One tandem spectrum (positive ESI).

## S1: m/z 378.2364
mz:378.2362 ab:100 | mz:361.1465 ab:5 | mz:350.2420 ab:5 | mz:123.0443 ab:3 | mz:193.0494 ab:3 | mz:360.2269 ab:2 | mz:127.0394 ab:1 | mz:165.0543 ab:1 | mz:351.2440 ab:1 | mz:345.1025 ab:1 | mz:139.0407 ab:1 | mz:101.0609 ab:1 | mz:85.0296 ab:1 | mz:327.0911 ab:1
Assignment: Composition C18H33N3NaO4+; not identified further. A better scan would help confirm this. Retention time: 1.7 min.
Peak assignments: 123.0443 = C7H7O2+; 127.0394 = C6H7O3+; 165.0543 = C9H9O3+; 193.0494 = C10H9O4+; 350.2420 = C17H33N3NaO3+; 360.2269 = C18H31N3NaO3+; 378.2362 = precursor

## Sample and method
Source given for the study: environmental samples
Instrument: Q Exactive
Preparation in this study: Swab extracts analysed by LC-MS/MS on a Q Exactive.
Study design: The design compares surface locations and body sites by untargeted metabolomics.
Area: Driver
Material: car surface swab
Title: MS Human habitat Group 3
Repository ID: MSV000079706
